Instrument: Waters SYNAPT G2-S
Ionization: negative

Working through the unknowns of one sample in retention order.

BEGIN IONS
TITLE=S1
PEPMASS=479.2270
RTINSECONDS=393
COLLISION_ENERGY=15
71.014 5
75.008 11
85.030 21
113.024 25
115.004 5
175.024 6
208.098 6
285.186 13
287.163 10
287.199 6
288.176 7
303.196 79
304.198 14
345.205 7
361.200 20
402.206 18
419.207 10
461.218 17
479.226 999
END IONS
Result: Tentative composition C25H35O9-. (p = 0.68).
Assigned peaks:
71.014 C3H3O2-
75.008 C2H3O3-
85.030 C4H5O2-
113.024 C5H5O3-
115.004 C4H3O4-
175.024 C6H7O6-
285.186 C19H25O2-
287.163 C18H23O3-
303.196 C19H27O3-
345.205 C21H29O4-
361.200 C21H29O5-
419.207 C23H31O7- (C2H4O2 lost)
461.218 C25H33O8- (H2O lost)
479.226 C25H35O9- precursor

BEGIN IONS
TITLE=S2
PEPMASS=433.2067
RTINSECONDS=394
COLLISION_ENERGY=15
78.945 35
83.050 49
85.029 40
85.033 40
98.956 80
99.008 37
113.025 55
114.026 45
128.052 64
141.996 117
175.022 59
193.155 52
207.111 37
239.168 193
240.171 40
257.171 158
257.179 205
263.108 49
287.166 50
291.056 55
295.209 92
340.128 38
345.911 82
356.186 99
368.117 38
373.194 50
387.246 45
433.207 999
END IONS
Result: Composition C20H33O10-; not identified further. A better scan would help confirm this.

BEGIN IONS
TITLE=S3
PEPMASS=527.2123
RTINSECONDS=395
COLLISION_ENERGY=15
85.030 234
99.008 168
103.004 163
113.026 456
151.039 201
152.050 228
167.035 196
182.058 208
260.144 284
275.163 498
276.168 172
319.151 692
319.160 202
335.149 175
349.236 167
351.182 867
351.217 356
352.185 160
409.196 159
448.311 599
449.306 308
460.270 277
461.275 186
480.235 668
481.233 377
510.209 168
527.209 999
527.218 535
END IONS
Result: Tentative composition C25H35O12-. This spectrum alone may not be enough to confirm it.

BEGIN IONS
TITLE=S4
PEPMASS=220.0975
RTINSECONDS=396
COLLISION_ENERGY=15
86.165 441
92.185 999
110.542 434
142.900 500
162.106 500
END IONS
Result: Tentative composition C12H14NO3-. A better scan would help confirm this. Much of the strong signal is not assigned to this ion.

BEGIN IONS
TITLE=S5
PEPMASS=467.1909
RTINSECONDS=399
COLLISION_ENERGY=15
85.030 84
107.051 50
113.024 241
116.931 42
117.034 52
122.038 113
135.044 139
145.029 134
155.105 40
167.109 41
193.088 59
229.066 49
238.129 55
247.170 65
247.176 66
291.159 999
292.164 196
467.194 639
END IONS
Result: Tentative composition C23H31O10-. (p = 0.59).
Assigned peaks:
85.030 C4H5O2-
107.051 C7H7O-
113.024 C5H5O3-
117.034 C8H5O-
135.044 C8H7O2-
145.029 C9H5O2-
167.109 C10H15O2-
193.088 C11H13O3-
229.066 C17H9O-
247.170 C16H23O2-
291.159 C17H23O4-
467.194 C23H31O10- precursor

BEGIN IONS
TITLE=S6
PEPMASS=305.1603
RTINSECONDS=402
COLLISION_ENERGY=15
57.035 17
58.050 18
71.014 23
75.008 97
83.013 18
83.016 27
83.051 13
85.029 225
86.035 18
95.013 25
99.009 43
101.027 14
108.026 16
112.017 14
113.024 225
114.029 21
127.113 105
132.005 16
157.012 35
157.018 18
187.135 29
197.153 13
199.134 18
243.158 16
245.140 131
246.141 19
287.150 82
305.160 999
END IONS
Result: Tentative composition C14H25O7-. (p = 0.81).
Assigned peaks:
57.035 C3H5O-
71.014 C3H3O2-
75.008 C2H3O3-
83.013 C4H3O2-
83.051 C5H7O-
85.029 C4H5O2-
95.013 C5H3O2-
99.009 C4H3O3-
113.024 C5H5O3-
127.113 C8H15O-
187.135 C10H19O3-
197.153 C12H21O2-
199.134 C11H19O3-
245.140 C12H21O5- (C2H4O2 lost)
287.150 C14H23O6- (H2O lost)
305.160 C14H25O7- precursor

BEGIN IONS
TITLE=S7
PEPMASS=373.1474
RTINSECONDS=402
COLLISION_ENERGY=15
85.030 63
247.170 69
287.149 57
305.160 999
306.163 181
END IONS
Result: Tentative composition C15H26NaO9-. This ion alone may not settle the call. (p = 0.60).
Assigned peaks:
85.030 C4H5O2-
287.149 C12H24NaO6- (C3H2O3 lost)

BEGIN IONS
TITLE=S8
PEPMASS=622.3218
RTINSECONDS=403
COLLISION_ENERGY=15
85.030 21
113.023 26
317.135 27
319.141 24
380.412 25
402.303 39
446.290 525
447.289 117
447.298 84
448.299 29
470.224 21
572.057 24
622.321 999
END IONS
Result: Tentative composition C32H48NO11-. (p = 0.59).
Assigned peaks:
85.030 C4H5O2-
113.023 C5H5O3-
317.135 C25H17-
319.141 C14H23O8-
402.303 C25H40NO3-
446.290 C26H40NO5-
447.289 C30H39O3-
447.298 C23H43O8-
622.321 C32H48NO11- precursor

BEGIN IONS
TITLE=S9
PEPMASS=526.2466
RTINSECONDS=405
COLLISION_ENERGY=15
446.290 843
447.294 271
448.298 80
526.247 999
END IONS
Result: Tentative composition C26H40NO8S-. (p = 0.54).
Assigned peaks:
446.290 C26H40NO5- (SO3 lost)
526.247 C26H40NO8S- precursor

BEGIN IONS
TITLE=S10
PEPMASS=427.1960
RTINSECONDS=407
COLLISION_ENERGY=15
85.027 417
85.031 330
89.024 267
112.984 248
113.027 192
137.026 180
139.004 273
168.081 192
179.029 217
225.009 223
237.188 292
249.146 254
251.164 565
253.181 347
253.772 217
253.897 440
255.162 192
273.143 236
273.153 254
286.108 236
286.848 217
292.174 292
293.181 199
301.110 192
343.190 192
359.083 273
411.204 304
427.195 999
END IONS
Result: Tentative composition C21H31O9-. A better scan would help confirm this.

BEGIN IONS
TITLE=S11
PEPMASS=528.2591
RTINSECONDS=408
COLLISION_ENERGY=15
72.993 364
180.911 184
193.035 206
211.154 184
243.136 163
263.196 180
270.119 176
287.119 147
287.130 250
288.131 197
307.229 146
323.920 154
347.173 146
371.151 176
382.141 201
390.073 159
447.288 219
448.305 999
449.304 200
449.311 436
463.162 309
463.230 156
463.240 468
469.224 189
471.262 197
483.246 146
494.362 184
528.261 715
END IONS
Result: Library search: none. No formula scored well. Precursor loses SO3 to 448.305.

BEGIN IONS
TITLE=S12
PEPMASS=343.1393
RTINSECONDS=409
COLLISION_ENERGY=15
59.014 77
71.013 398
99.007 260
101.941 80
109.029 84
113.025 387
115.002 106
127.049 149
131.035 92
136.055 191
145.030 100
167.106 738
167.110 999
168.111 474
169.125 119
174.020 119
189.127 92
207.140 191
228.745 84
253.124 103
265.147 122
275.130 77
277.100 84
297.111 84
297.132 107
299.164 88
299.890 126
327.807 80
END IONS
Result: Tentative composition C16H23O8-. Much of the strong signal is not assigned to this ion.

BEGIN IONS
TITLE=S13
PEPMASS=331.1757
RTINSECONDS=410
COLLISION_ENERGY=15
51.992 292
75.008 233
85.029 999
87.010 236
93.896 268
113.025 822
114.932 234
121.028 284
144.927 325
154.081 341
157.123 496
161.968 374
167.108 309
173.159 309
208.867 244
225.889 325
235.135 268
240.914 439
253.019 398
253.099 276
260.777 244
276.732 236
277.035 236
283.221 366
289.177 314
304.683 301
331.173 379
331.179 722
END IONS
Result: Tentative composition C16H27O7-. Much of the strong signal is not assigned to this ion.

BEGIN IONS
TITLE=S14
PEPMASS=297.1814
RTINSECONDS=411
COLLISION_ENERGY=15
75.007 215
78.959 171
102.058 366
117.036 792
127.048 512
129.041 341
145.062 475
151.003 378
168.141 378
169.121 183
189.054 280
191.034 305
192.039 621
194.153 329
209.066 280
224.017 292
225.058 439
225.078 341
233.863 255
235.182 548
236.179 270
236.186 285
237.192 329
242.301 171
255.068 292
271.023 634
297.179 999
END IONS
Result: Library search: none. No formula scored well. Precursor loses C5H7NO3 to 168.141.

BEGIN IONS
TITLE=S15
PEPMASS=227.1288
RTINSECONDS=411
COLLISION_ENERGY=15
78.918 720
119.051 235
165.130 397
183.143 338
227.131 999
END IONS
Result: Ion C12H19O4-, likely [M-H]- of C12H20O4; structure open.

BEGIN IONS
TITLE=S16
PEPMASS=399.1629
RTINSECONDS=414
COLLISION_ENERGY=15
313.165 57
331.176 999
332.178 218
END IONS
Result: Tentatively CC1CCC(C(C)C)C(OC2OC(C(=O)O)C(O)C(O)C2O)C1 or a related isomer (C16H28O7, [M-H+HCOONa]-). This ion alone may not settle the call. (p = 0.50)

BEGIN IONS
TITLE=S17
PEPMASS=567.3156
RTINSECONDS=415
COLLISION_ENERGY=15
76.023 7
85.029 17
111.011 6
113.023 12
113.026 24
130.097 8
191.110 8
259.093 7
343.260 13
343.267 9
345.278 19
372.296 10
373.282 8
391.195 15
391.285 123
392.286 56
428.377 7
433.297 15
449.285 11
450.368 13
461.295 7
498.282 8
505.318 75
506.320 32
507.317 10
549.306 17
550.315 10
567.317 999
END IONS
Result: Tentatively deoxycholic acid 3-glucuronide, CC(CCC(=O)O)C1CCC2C3CCC4CC(OC5OC(C(=O)O)C(O)C(O)C5O)CCC4(C)C3CC(O)C12C or a related isomer (C30H48O10, [M-H]-). (p = 0.60).
Structure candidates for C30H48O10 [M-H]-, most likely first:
deoxycholic acid 3-glucuronide, CC(CCC(=O)O)C1CCC2C3CCC4CC(OC5OC(C(=O)O)C(O)C(O)C5O)CCC4(C)C3CC(O)C12C, p=0.47
hyodeoxycholate 6-O-(beta-glucuronate), CC(CCC(=O)O)C1CCC2C3CC(OC4OC(C(=O)O)C(O)C(O)C4O)C4CC(O)CCC4(C)C3CCC12C, p=0.06
not listed, p=0.47
Assigned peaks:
85.029 C4H5O2-
113.023 C5H5O3-
343.267 C23H35O2-
345.278 C23H37O2-
391.195 C18H31O9-
391.285 C24H39O4-
433.297 C26H41O5-
461.295 C27H41O6-
505.318 C29H45O7- (CH2O3 lost)
549.306 C30H45O9- (H2O lost)
567.317 C30H47O10- precursor

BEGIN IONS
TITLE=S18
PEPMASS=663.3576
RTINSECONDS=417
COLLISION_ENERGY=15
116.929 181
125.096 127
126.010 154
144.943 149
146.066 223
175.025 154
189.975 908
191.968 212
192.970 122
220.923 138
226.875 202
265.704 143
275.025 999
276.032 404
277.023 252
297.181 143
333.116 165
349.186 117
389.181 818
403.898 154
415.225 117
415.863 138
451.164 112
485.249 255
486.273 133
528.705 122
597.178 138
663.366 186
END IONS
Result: Ion C32H55O14-, likely [2M-H]- of C16H28O7; structure open. This ion alone may not settle the call. (p = 0.80).
Assigned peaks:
125.096 C8H13O-
175.025 C6H7O6-
275.025 C6H11O12-
333.116 C21H17O4-
349.186 C16H29O8-
389.181 C18H29O9-
663.366 C32H55O14- precursor

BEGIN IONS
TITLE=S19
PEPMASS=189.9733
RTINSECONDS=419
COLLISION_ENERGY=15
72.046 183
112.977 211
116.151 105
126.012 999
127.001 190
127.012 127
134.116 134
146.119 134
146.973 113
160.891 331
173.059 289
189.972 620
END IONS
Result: Composition C6H5ClNO2S-; not identified further. A better scan would help confirm this.
